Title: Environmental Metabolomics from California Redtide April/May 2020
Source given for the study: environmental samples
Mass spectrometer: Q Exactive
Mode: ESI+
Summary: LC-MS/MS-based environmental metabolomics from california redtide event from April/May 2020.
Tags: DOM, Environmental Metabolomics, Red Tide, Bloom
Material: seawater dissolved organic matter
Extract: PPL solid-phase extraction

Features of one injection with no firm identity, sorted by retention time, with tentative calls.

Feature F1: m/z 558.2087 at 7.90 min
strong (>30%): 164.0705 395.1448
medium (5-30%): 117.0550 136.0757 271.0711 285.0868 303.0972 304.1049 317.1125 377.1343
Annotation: Fragments with one fitting formula: 136.0757 C8H10NO+, 117.0550 C5H9O3+. No formula scored well. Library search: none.

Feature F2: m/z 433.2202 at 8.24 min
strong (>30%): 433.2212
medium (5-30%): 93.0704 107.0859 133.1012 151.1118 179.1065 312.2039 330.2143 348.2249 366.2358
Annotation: Ion C22H34NaO7+, likely [M+Na]+ of C22H34O7; structure open. This ion alone may not settle the call.
Peak assignments: 93.0704 C7H9+ | 107.0859 C8H11+ | 151.1118 C10H15O+ | 179.1065 C11H15O2+ | 433.2212 precursor

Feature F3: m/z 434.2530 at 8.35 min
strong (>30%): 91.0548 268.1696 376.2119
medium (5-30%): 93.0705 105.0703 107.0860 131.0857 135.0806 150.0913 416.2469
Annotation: Candidate ion formulas, none certain: C24H36NO6+, score 0.75. If C24H36NO6+: peaks explained: 376.2119 C21H30NO5+, 268.1696 C18H22NO+, 150.0913 C9H12NO+, 107.0860 C8H11+, 105.0703 C8H9+, 93.0705 C7H9+, 91.0548 C7H7+. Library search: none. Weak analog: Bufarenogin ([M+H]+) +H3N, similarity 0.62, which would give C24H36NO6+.

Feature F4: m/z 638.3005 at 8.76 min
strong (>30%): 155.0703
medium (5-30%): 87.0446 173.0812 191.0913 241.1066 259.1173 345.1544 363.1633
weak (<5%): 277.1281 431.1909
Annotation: [M+NH4]+ of C28H44O15, probably CC(O)CC(=O)OC(C)CC(=O)OC(C)CC(=O)OC(C)CC(=O)OC(C)CC(=O)OC(C)CC(=O)OC(C)CC(=O)O. Class: Carboxylic acids and derivatives.
Ranked candidates for C28H44O15 [M+NH4]+: CC(O)CC(=O)OC(C)CC(=O)OC(C)CC(=O)OC(C)CC(=O)OC(C)CC(=O)OC(C)CC(=O)OC(C)CC(=O)O, p=73% | other, p=27%
Peak assignments: 87.0446 C4H7O2+ | 155.0703 C8H11O3+ | 173.0812 C8H13O4+ | 191.0913 C8H15O5+ | 241.1066 C12H17O5+ | 259.1173 C12H19O6+ | 277.1281 C12H21O7+ | 345.1544 C16H25O8+ | 431.1909 C20H31O10+

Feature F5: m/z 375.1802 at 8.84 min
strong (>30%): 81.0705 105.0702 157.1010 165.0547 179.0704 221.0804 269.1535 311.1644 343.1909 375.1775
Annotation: Neutral losses: CH2O2 + H2O to 311.1644. Candidate ion formulas, none certain: C21H27O6+, score 0.90. If C21H27O6+: peaks explained: 311.1644 C20H23O3+, 269.1535 C18H21O2+, 221.0804 C12H13O4+, 179.0704 C10H11O3+, 165.0547 C9H9O3+, 157.1010 C12H13+, 105.0702 C8H9+, 81.0705 C6H9+. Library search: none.

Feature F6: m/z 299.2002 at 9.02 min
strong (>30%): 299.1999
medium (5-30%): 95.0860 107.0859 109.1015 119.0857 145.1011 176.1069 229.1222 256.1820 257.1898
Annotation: Ion formula C20H27O2+; adduct and structure open.
Peak assignments: 95.0860 C7H11+ | 107.0859 C8H11+ (C12H16O2 lost) | 109.1015 C8H13+ (C12H14O2 lost) | 119.0857 C9H11+ (C11H16O2 lost) | 229.1222 C15H17O2+ (C5H10 lost) | 256.1820 C18H24O+• | 257.1898 C18H25O+ (C2H2O lost) | 299.1999 precursor

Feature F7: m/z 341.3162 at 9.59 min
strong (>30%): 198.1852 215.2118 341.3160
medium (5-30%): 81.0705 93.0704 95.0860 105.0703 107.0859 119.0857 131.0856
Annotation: Ion C20H41N2O2+, likely [M+H]+ of C20H40N2O2; structure open.
Ranked candidates for C20H40N2O2 [M+H]+: N-[4-(octanoylamino)butyl]octanamide, CCCCCCCC(=O)NCCCCNC(=O)CCCCCCC, p=17% | other, p=83%
Peak assignments: 81.0705 C6H9+ | 93.0704 C7H9+ | 95.0860 C7H11+ | 105.0703 C8H9+ | 107.0859 C8H11+ | 119.0857 C9H11+ | 198.1852 C12H24NO+ (C8H17NO lost) | 215.2118 C12H27N2O+ (C8H14O lost) | 341.3160 precursor

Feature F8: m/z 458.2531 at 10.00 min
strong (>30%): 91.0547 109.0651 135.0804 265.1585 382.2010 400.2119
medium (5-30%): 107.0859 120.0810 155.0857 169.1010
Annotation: Tentative composition C26H36NO6+.
Peak assignments: 91.0547 C7H7+ | 107.0859 C8H11+ | 109.0651 C7H9O+ | 120.0810 C8H10N+ | 155.0857 C12H11+ | 169.1010 C13H13+ | 265.1585 C19H21O+ (C7H15NO5 lost) | 382.2010 C23H28NO4+ (C3H8O2 lost) | 400.2119 C23H30NO5+ (C3H6O lost)

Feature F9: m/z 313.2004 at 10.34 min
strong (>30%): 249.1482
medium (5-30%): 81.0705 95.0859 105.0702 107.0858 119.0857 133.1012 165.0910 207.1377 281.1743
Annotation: Ion C17H29O5+, likely [M+H]+ of C17H28O5; structure open.
Peak assignments: 81.0705 C6H9+ | 95.0859 C7H11+ | 105.0702 C8H9+ | 107.0858 C8H11+ | 119.0857 C9H11+ (C8H18O5 lost) | 165.0910 C10H13O2+ (C7H16O3 lost) | 207.1377 C13H19O2+ (C4H10O3 lost) | 249.1482 C15H21O3+ (C2H8O2 lost) | 281.1743 C16H25O4+ (CH4O lost)

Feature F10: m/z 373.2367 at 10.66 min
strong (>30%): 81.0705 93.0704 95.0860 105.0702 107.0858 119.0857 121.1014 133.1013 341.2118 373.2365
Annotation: Ion C23H33O4+, likely [M+H]+ of C23H32O4; structure open.
Peak assignments: 81.0705 C6H9+ | 93.0704 C7H9+ | 95.0860 C7H11+ | 105.0702 C8H9+ | 107.0858 C8H11+ | 119.0857 C9H11+ | 341.2118 C22H29O3+ (CH4O lost) | 373.2365 precursor

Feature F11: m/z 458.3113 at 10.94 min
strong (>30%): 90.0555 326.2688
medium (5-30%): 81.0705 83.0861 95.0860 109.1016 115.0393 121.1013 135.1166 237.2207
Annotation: Ion C24H44NO7+, likely [M+H]+ of C24H43NO7; structure open.
Peak assignments: 81.0705 C6H9+ | 83.0861 C6H11+ | 90.0555 C3H8NO2+ | 95.0860 C7H11+ | 109.1016 C8H13+ | 115.0393 C5H7O3+ | 135.1166 C10H15+ | 237.2207 C16H29O+ | 326.2688 C19H36NO3+ (C5H8O4 lost)

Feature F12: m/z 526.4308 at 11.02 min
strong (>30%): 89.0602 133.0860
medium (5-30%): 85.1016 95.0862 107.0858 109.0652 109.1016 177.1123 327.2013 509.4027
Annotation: Tentative composition C27H60NO8+. Class: Organooxygen compounds.
Peak assignments: 85.1016 C6H13+ | 95.0862 C7H11+ | 107.0858 C8H11+ | 109.0652 C7H9O+ | 109.1016 C8H13+ | 327.2013 C14H31O8+ (C13H29N lost)

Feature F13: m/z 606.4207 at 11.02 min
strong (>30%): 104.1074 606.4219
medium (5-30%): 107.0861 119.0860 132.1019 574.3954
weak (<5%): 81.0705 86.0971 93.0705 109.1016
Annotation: Neutral losses: CH4O to 574.3954. Candidate ion formulas, none certain: C31H60NO10+, score 0.75. If C31H60NO10+: fragment formulas: 574.3954 C30H56NO9+, 119.0860 C9H11+, 109.1016 C8H13+, 107.0861 C8H11+, 93.0705 C7H9+, 81.0705 C6H9+. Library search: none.

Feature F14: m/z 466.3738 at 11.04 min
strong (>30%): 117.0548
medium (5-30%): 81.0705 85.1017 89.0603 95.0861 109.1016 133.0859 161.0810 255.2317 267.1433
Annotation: [M+NH4]+ of C24H48O7; a weak lead is CCCCCCCCCCCCCOCCOCCOCCOCCOCC(=O)OC or something close to it.
Ranked candidates for C24H48O7 [M+NH4]+: CCCCCCCCCCCCCOCCOCCOCCOCCOCC(=O)OC, p=55% | other, p=45%
Peak assignments: 81.0705 C6H9+ | 85.1017 C6H13+ | 95.0861 C7H11+ | 109.1016 C8H13+ | 117.0548 C5H9O3+ | 161.0810 C7H13O4+ | 255.2317 C16H31O2+ | 267.1433 C11H23O7+ (C13H29N lost)

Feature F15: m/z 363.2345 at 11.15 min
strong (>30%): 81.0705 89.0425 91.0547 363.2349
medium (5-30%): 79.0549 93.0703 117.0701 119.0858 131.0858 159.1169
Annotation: Fragments with one fitting formula: 159.1169 C12H15+, 119.0858 C9H11+, 117.0701 C9H9+, 93.0703 C7H9+, 91.0547 C7H7+. Possible markers: 91.0547 (benzyl or tropylium). No formula scored well. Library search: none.
